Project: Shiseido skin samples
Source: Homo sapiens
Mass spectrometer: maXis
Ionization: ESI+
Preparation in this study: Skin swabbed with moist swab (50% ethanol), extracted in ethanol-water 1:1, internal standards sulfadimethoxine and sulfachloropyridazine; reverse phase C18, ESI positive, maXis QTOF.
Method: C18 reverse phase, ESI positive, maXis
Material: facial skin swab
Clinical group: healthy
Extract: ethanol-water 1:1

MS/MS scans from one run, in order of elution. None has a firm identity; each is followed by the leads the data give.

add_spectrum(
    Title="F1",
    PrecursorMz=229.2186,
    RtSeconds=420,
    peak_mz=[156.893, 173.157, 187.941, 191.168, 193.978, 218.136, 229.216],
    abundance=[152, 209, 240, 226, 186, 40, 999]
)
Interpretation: Losses from the precursor: C4H8 to 173.157. Best ion formula, uncertain: C14H29O2+. This scan alone may not settle the call.

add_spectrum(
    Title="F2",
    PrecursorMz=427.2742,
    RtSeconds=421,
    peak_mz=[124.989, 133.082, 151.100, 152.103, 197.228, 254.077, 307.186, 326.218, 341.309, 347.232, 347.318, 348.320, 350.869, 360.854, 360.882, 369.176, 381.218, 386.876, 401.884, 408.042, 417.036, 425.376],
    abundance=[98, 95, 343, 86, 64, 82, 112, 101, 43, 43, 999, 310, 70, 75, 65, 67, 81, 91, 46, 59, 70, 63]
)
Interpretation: Losses from the precursor: SO3 to 347.318. Tentatively 2-[2-(2-tetradecoxyethoxy)ethoxy]ethyl hydrogen sulfate, CCCCCCCCCCCCCCOCCOCCOCCOS(=O)(=O)O or a related isomer (C20H42O7S, [M+H]+).
Candidates for C20H42O7S [M+H]+, with the chance of each: 2-[2-(2-tetradecoxyethoxy)ethoxy]ethyl hydrogen sulfate, CCCCCCCCCCCCCCOCCOCCOCCOS(=O)(=O)O, p=0.69 | other, p=0.31

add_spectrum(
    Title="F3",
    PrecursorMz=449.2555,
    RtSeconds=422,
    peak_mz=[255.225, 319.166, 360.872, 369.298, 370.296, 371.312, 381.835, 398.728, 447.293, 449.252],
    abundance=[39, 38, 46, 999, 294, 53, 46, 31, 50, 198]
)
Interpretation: Losses from the precursor: SO3 to 369.298. Ion C20H42NaO7S+, likely [M+Na]+ of C20H42O7S; structure open. This scan alone may not settle the call.
Candidates for C20H42O7S [M+Na]+, with the chance of each: 2-[2-(2-tetradecoxyethoxy)ethoxy]ethyl hydrogen sulfate, CCCCCCCCCCCCCCOCCOCCOCCOS(=O)(=O)O, p=0.39 | 1-[2-(2-dodecoxyethoxy)ethoxy]butan-2-yl hydrogen sulfate, CCCCCCCCCCCCOCCOCCOCC(CC)OS(=O)(=O)O, p=0.03 | other, p=0.58

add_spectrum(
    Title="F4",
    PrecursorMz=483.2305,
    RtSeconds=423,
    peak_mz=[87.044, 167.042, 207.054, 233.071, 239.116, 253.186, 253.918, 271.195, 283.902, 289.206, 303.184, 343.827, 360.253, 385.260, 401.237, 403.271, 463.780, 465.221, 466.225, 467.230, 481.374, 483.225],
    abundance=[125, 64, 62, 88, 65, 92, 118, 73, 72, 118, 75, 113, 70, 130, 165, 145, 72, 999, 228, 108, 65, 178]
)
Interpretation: Losses from the precursor: H2O to 465.221. No formula scored well. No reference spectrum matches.

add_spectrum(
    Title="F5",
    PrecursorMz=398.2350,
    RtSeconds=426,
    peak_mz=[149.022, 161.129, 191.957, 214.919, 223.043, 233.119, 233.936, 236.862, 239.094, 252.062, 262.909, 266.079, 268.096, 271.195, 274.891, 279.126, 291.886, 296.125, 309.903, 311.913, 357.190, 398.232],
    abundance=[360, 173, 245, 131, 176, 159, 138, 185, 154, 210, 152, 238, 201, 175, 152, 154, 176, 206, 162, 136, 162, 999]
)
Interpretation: [M+H]+ of C24H31NO4; best candidate, uncertain: Diethylamino hydroxybenzoyl hexyl benzoate, CCCCCCOC(=O)c1ccccc1C(=O)c1ccc(N(CC)CC)cc1O.

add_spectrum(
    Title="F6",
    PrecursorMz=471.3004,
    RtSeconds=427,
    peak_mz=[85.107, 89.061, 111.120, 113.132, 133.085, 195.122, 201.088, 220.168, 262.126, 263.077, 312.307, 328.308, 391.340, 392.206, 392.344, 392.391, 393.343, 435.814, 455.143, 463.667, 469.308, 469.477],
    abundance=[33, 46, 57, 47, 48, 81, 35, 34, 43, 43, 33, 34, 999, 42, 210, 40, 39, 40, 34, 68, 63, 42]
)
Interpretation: Tentatively CCCCCCCCCCCCCCOCCOCCOCCOCCOS(=O)(=O)O or a related isomer (C22H46O8S, [M+H]+). Class: Organic sulfuric acids and derivatives. This scan alone may not settle the call.
Candidates for C22H46O8S [M+H]+, with the chance of each: CCCCCCCCCCCCCCOCCOCCOCCOCCOS(=O)(=O)O, p=0.66 | other, p=0.34

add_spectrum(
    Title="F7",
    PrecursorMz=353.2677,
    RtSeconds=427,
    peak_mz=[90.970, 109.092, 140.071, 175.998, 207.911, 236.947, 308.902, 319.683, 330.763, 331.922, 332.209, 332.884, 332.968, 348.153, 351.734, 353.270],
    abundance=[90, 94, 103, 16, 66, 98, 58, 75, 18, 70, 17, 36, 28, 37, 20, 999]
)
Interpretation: Composition C19H38NaO4+; not identified further. This ion alone may not settle the call.

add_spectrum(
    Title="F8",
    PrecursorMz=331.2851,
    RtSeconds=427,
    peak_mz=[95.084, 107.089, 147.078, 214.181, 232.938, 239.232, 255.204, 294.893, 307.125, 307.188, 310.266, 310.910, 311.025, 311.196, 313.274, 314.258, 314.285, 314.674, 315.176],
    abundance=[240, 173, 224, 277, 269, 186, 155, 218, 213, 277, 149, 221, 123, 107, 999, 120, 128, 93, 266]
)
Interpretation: Losses from the precursor: H2O to 313.274. A weak lead: MG 16:0, C19H38O4, [M+H]+. Much of the strong signal is not assigned to this ion.

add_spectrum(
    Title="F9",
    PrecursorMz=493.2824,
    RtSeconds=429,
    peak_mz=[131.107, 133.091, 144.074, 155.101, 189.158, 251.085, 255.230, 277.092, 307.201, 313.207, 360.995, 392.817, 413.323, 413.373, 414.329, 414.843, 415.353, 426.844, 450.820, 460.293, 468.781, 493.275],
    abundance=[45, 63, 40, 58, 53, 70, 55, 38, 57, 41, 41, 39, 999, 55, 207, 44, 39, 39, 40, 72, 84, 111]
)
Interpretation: Ion C22H46NaO8S+, likely [M+Na]+ of C22H46O8S; structure open. This scan alone may not settle the call.

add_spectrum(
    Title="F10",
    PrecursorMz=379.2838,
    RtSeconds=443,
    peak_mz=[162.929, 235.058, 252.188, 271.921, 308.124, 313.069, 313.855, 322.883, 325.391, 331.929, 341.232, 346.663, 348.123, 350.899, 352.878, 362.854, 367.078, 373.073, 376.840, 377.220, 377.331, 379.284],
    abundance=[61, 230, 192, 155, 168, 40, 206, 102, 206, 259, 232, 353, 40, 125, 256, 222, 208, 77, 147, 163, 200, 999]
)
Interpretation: Best ion formula, uncertain: C21H40NaO4+. This ion alone may not settle the call. Much of the strong signal is not assigned to this ion.

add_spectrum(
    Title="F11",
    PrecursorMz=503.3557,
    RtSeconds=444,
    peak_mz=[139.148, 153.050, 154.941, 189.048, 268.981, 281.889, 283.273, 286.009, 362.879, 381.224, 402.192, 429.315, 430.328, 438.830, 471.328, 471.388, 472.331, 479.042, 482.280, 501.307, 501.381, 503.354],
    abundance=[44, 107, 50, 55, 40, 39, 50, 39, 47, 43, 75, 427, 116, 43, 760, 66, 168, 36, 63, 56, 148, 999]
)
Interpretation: Losses from the precursor: CH4O to 471.328. No formula scored well. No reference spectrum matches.

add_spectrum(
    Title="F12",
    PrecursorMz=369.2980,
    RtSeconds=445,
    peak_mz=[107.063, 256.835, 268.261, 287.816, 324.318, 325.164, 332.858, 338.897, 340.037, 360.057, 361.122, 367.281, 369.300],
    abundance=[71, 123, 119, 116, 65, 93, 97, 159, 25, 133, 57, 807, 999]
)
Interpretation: Best ion formula, uncertain: C22H41O4+. This scan alone may not settle the call.

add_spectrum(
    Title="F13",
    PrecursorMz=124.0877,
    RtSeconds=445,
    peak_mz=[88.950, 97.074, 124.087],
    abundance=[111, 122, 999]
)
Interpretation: Best ion formula, uncertain: C6H10N3+. This scan alone may not settle the call.

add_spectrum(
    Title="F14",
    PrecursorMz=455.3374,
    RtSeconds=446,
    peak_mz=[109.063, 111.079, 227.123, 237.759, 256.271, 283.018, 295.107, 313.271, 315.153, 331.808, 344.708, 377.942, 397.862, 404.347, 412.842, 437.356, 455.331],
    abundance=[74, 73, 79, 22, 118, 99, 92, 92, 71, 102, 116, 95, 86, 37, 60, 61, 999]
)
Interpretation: Best ion formula, uncertain: C24H48NaO6+. This ion alone may not settle the call.

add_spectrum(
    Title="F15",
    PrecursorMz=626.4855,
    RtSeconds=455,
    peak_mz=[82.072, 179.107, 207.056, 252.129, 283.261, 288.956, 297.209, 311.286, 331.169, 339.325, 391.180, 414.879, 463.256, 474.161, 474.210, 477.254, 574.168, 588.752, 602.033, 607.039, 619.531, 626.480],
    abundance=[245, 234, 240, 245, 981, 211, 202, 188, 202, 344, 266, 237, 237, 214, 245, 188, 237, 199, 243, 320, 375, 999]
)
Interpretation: Best ion formula, uncertain: C32H68NO10+. This scan alone may not settle the call.

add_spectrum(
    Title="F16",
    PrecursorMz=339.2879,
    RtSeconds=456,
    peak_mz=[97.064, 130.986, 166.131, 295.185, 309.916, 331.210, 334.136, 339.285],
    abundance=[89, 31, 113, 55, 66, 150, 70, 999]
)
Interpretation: Best ion formula, uncertain: C19H40NaO3+. This ion alone may not settle the call.

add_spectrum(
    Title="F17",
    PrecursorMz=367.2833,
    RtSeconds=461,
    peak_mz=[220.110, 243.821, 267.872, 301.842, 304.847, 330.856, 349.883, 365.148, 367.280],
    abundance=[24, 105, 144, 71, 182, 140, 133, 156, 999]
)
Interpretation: Composition C20H40NaO4+; not identified further. This ion alone may not settle the call.

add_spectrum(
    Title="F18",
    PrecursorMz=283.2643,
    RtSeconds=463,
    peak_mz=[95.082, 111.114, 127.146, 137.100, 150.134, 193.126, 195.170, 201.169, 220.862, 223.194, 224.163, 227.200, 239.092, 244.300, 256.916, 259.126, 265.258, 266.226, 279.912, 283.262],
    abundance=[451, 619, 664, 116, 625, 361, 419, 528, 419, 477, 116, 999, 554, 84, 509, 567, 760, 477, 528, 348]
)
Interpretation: Losses from the precursor: C4H8 to 227.200. A weak lead: FA 18:1, C18H34O2, [M+H]+. Much of the strong signal is not assigned to this ion.

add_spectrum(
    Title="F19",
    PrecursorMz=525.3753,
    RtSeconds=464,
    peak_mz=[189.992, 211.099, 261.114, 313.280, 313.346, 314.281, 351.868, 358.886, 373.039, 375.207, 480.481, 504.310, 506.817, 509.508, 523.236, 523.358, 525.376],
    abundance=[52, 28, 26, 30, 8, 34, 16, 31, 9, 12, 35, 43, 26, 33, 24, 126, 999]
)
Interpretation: Composition C28H54NaO7+; not identified further. This scan alone may not settle the call.

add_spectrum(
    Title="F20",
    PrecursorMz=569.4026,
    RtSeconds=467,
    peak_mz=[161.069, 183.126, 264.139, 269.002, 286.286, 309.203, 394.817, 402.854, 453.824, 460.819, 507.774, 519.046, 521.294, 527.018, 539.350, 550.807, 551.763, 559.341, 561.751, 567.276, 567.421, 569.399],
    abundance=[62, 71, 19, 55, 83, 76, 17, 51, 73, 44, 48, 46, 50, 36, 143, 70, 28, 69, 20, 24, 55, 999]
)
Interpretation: Composition C30H58NaO8+; not identified further. This ion alone may not settle the call.

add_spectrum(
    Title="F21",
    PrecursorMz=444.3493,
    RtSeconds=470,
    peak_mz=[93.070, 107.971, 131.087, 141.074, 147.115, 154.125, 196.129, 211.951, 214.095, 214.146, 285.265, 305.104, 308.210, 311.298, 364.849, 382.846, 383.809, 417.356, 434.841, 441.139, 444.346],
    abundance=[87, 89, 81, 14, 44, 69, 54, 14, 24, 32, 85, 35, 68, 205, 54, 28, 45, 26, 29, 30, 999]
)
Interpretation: Best ion formula, uncertain: C28H46NO3+. This scan alone may not settle the call.

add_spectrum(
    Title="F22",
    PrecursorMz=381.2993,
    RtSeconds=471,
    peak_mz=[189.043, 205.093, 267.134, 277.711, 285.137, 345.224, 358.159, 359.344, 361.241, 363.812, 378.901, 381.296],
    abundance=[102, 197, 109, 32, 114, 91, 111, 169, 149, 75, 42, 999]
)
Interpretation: Composition C21H42NaO4+; not identified further. This ion alone may not settle the call.
